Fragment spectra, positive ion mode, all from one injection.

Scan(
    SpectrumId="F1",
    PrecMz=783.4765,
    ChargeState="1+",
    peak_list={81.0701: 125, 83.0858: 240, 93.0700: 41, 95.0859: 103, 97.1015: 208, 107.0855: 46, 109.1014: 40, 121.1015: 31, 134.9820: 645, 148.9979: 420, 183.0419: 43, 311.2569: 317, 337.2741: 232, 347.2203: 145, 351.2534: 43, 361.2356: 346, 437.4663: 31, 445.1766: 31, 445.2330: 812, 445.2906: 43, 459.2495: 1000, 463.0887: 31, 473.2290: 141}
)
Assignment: By mass alone: 97.1015 C7H13+, 95.0859 C7H11+, 83.0858 C6H11+, 81.0701 C6H9+. Formula: undetermined. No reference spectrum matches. Retention time: 890 s.

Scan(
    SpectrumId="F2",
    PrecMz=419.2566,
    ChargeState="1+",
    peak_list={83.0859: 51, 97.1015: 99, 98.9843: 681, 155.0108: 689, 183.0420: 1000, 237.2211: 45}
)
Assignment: Candidate ion formulas, none certain: C21H40O6P+, score 0.65; C26H36NaO3+, score 0.09. The first would be C21H39O6P as [M+H]+. Assuming C21H40O6P+: peaks explained: 237.2211 C16H29O+, 183.0420 C5H12O5P+, 155.0108 C3H8O5P+, 98.9843 H4O4P+, 97.1015 C7H13+, 83.0859 C6H11+. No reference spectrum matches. Retention time: 902 s.

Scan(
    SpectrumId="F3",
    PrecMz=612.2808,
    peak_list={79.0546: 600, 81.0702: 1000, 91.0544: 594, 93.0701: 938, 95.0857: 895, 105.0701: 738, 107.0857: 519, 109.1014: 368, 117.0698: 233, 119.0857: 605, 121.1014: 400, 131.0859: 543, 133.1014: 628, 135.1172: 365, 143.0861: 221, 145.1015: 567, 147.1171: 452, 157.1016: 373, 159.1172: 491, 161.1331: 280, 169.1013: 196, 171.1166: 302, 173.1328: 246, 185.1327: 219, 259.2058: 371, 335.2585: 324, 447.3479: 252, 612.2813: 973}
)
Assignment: Candidate ion formulas, none certain: C33H42NO10+, score 0.80. Assuming C33H42NO10+: assigned ions: 335.2585 C21H35O3+, 259.2058 C18H27O+, 185.1327 C14H17+, 173.1328 C13H17+, 171.1166 C13H15+, 169.1013 C13H13+, 161.1331 C12H17+, 159.1172 C12H15+, 157.1016 C12H13+, 147.1171 C11H15+, 145.1015 C11H13+, 143.0861 C11H11+, 135.1172 C10H15+, 133.1014 C10H13+, 131.0859 C10H11+, 121.1014 C9H13+, 119.0857 C9H11+, 117.0698 C9H9+, 109.1014 C8H13+, 107.0857 C8H11+, 105.0701 C8H9+, 95.0857 C7H11+, 93.0701 C7H9+, 91.0544 C7H7+, 81.0702 C6H9+, 79.0546 C6H7+. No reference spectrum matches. Retention time: 867 s.

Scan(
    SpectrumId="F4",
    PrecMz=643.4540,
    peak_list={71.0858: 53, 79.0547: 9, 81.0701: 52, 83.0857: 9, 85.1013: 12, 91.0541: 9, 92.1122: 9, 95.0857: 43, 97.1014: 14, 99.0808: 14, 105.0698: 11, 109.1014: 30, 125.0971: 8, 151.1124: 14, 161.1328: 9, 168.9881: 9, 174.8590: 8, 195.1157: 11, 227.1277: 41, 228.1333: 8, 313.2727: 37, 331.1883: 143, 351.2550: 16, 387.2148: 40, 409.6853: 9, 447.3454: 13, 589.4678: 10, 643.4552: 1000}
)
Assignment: Tentative composition C37H64NaO7+. Retention time: 927 s.
Fragment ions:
  71.0858 C5H11+
  79.0547 C6H7+
  81.0701 C6H9+
  83.0857 C6H11+
  85.1013 C6H13+
  91.0541 C7H7+
  95.0857 C7H11+
  97.1014 C7H13+
  99.0808 C6H11O+
  105.0698 C8H9+
  109.1014 C8H13+
  125.0971 C8H13O+
  151.1124 C10H15O+
  161.1328 C12H17+
  227.1277 C12H19O4+
  331.1883 C18H28NaO4+
  351.2550 C21H35O4+
  387.2148 C21H32NaO5+
  447.3454 C26H48NaO4+
  643.4552 C37H64NaO7+ precursor

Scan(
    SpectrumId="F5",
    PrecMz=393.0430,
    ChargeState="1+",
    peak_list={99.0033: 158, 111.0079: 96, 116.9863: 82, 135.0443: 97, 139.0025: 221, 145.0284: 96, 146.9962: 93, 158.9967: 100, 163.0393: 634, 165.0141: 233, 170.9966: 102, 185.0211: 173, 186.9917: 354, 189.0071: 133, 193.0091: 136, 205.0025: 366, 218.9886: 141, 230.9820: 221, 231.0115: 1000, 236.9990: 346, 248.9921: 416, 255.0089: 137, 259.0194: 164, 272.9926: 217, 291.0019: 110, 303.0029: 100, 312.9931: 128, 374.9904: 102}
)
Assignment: The ion is C15H14NaO11+. This scan alone may not settle the call. Retention time: 936 s.

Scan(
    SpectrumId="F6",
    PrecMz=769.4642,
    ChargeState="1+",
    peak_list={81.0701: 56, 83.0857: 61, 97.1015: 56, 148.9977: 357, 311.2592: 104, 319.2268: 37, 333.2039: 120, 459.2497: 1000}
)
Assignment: By mass alone: 97.1015 C7H13+, 83.0857 C6H11+, 81.0701 C6H9+. Formula: undetermined. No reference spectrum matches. Retention time: 856 s.

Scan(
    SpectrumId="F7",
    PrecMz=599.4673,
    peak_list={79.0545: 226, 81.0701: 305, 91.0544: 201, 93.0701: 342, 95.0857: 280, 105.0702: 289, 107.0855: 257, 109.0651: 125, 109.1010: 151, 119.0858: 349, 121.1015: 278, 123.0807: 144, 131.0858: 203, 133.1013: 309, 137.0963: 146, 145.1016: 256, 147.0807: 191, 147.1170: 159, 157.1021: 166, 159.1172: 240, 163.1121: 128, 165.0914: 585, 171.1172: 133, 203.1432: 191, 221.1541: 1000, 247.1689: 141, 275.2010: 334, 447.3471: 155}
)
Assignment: Candidate ion formulas, none certain: C38H63O5+, score 0.89. The first would be C38H62O5 as [M+H]+. Assuming C38H63O5+: main product ions: 447.3471 C28H47O4+, 275.2010 C18H27O2+, 247.1689 C16H23O2+, 221.1541 C14H21O2+, 203.1432 C14H19O+, 171.1172 C13H15+, 165.0914 C10H13O2+, 163.1121 C11H15O+, 159.1172 C12H15+, 157.1021 C12H13+, 147.1170 C11H15+, 147.0807 C10H11O+, 145.1016 C11H13+, 137.0963 C9H13O+, 133.1013 C10H13+, 131.0858 C10H11+, 123.0807 C8H11O+, 121.1015 C9H13+, 119.0858 C9H11+, 109.1010 C8H13+, 109.0651 C7H9O+, 107.0855 C8H11+, 105.0702 C8H9+, 95.0857 C7H11+, 93.0701 C7H9+, 91.0544 C7H7+, 81.0701 C6H9+, 79.0545 C6H7+. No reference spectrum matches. Retention time: 893 s.

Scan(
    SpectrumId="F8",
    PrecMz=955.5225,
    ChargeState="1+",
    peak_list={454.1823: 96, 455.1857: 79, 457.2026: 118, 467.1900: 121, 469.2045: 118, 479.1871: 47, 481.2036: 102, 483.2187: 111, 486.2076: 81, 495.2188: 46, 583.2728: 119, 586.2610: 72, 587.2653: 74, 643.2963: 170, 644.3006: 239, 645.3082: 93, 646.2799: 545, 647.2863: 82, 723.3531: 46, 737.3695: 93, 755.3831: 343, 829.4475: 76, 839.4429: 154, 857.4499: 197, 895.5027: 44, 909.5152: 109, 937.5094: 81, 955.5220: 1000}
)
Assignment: Neutral losses: CH2O2 to 909.5152. Formula: undetermined. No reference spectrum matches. Retention time: 857 s.

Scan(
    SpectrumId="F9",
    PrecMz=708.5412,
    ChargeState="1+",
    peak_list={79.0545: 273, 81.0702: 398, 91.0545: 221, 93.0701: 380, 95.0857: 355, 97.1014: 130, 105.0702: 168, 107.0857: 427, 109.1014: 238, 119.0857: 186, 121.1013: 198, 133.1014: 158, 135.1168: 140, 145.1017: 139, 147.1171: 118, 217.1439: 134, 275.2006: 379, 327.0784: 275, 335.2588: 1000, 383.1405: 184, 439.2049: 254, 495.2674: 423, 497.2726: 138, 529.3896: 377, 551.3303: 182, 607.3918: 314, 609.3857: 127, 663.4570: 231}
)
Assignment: By mass alone: 147.1171 C11H15+, 145.1017 C11H13+, 135.1168 C10H15+, 133.1014 C10H13+, 121.1013 C9H13+, 119.0857 C9H11+, 109.1014 C8H13+, 107.0857 C8H11+, 105.0702 C8H9+, 97.1014 C7H13+, 95.0857 C7H11+, 93.0701 C7H9+, 91.0545 C7H7+, 81.0702 C6H9+, 79.0545 C6H7+. Formula: undetermined. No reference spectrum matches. Retention time: 872 s.

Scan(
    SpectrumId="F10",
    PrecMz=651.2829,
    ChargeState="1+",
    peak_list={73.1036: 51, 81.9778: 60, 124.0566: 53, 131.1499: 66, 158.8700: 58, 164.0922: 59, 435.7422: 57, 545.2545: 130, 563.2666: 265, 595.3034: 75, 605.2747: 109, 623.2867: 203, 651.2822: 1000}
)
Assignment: Tentative composition C37H39N4O7+. Retention time: 902 s.
Fragment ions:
  164.0922 C6H14NO4+
  563.2666 C34H35N4O4+
  605.2747 C36H37N4O5+
  623.2867 C36H39N4O6+
  651.2822 C37H39N4O7+ precursor

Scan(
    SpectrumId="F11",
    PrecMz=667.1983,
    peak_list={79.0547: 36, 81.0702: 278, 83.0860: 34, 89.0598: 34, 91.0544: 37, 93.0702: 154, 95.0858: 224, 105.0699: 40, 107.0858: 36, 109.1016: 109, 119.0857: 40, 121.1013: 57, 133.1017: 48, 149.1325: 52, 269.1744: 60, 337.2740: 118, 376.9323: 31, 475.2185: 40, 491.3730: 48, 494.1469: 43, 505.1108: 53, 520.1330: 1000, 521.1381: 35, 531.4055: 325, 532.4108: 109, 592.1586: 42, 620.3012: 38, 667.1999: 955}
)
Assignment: By mass alone: 149.1325 C11H17+, 121.1013 C9H13+, 109.1016 C8H13+, 95.0858 C7H11+, 93.0702 C7H9+, 81.0702 C6H9+. Formula: undetermined. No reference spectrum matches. Retention time: 915 s.

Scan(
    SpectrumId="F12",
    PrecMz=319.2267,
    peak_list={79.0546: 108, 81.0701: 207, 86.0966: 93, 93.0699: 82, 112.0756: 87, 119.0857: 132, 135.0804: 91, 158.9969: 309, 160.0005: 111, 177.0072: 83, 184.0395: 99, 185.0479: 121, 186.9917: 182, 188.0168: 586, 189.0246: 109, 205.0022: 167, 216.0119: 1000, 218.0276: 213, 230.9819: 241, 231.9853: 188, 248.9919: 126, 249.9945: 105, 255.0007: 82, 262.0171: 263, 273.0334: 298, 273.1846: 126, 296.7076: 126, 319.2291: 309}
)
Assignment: Tentative composition C20H31O3+. Much of the strong signal is not assigned to this ion. Retention time: 930 s.

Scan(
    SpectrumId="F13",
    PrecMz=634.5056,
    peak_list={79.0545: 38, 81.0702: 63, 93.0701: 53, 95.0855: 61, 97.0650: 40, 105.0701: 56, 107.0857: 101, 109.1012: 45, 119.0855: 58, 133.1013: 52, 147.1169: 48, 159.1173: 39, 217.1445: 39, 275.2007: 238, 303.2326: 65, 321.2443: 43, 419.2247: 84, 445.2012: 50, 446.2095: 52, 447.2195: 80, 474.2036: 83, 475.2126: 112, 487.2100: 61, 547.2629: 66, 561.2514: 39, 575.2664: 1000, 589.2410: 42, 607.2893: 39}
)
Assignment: By mass alone: 133.1013 C10H13+, 119.0855 C9H11+, 107.0857 C8H11+, 105.0701 C8H9+, 95.0855 C7H11+, 93.0701 C7H9+, 81.0702 C6H9+. Formula: undetermined. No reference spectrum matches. Retention time: 891 s.

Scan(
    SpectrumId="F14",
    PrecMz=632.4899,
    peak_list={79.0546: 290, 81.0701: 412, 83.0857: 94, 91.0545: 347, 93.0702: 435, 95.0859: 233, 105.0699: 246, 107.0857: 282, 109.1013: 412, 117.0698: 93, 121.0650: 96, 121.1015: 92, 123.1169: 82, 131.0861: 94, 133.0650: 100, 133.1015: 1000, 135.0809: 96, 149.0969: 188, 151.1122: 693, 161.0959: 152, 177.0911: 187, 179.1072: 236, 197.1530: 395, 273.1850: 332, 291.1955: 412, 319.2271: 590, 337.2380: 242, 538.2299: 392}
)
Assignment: Tentative composition C38H66NO6+. Retention time: 919 s.
Fragment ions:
  79.0546 C6H7+
  81.0701 C6H9+
  83.0857 C6H11+
  91.0545 C7H7+
  93.0702 C7H9+
  95.0859 C7H11+
  105.0699 C8H9+
  107.0857 C8H11+
  109.1013 C8H13+
  117.0698 C9H9+
  121.0650 C8H9O+
  121.1015 C9H13+
  123.1169 C9H15+
  131.0861 C10H11+
  133.0650 C9H9O+
  133.1015 C10H13+
  135.0809 C9H11O+
  149.0969 C10H13O+
  151.1122 C10H15O+
  161.0959 C11H13O+
  177.0911 C11H13O2+
  179.1072 C11H15O2+
  197.1530 C12H21O2+
  273.1850 C18H25O2+
  291.1955 C18H27O3+
  319.2271 C20H31O3+
  337.2380 C20H33O4+

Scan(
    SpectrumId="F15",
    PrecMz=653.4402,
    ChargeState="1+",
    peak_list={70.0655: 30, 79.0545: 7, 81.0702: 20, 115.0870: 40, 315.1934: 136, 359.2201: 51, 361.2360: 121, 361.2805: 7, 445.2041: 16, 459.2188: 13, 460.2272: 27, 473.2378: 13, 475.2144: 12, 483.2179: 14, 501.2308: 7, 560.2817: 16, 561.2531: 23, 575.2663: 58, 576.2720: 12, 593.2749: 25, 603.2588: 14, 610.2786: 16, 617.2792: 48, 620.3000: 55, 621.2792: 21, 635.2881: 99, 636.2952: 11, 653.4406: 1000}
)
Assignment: By mass alone: 115.0870 C5H11N2O+, 81.0702 C6H9+, 79.0545 C6H7+, 70.0655 C4H8N+. Formula: undetermined. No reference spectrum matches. Retention time: 836 s.

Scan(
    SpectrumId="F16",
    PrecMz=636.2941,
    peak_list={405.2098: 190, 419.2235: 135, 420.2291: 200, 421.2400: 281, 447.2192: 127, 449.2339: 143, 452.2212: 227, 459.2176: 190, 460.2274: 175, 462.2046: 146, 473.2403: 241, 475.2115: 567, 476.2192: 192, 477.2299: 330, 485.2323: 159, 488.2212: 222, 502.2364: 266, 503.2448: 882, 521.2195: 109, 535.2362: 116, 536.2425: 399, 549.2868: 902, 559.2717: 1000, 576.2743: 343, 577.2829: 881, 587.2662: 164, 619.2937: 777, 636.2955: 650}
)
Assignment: Neutral losses: C2H4O2 to 576.2743. Candidate ion formulas, none certain: C32H47NO10P+, score 0.12. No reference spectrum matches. Retention time: 898 s.

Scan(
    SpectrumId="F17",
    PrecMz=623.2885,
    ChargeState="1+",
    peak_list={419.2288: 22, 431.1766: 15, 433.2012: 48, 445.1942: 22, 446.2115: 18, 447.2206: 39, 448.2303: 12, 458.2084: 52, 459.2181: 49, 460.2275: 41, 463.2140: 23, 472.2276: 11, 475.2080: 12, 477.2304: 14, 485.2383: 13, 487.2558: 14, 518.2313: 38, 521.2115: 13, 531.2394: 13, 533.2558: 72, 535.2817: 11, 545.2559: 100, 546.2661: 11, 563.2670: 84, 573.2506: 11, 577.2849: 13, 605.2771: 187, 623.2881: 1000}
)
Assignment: Ion C36H39N4O6+, likely [M+H]+ of C36H38N4O6; structure open. Likely class: Tetrapyrroles and derivatives. Retention time: 852 s.
Fragment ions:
  419.2288 C21H31N4O5+
  431.1766 C29H23N2O2+
  446.2115 C31H28NO2+
  447.2206 C31H29NO2+•
  458.2084 C27H28N3O4+
  460.2275 C32H30NO2+
  472.2276 C33H30NO2+
  477.2304 C30H29N4O2+
  485.2383 C25H33N4O6+
  531.2394 C33H31N4O3+
  533.2558 C33H33N4O3+
  545.2559 C34H33N4O3+
  563.2670 C34H35N4O4+
  573.2506 C35H33N4O4+
  605.2771 C36H37N4O5+
  623.2881 C36H39N4O6+ precursor

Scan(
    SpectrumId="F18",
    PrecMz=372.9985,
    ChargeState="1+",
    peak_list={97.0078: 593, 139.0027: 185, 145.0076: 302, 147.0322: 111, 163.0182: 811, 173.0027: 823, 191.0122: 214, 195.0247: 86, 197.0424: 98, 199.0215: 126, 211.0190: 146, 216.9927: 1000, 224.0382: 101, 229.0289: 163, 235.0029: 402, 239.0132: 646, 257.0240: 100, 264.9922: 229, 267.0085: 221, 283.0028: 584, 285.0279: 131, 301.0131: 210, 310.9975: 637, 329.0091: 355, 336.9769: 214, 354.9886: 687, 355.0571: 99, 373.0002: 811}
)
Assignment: Likely metal adduct ion. Retention time: 934 s.

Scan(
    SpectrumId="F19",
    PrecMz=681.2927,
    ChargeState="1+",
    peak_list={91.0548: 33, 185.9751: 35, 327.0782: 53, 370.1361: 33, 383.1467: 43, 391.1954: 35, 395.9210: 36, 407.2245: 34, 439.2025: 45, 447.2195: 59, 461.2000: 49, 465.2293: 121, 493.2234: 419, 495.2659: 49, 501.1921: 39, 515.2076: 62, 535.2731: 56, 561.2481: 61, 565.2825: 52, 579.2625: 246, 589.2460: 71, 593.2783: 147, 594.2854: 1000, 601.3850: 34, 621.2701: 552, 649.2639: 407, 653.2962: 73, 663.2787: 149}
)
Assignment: Tentative composition C38H41N4O8+. Retention time: 875 s.
Fragment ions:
  327.0782 C20H11N2O3+
  383.1467 C17H23N2O8+
  439.2025 C28H27N2O3+
  447.2195 C29H27N4O+
  495.2659 C32H35N2O3+
  589.2460 C35H33N4O5+
  594.2854 C37H40NO6+
  621.2701 C36H37N4O6+
  649.2639 C37H37N4O7+
  653.2962 C37H41N4O7+

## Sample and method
Study organism: Solanum lycopersicum
MS platform: Q Exactive
Study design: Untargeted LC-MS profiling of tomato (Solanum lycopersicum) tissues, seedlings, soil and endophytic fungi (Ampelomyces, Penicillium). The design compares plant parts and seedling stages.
Extract: methanol-water (1:1)
Method: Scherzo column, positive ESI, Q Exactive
Material: soil
Project: Tomato Endophyte Positive Mode
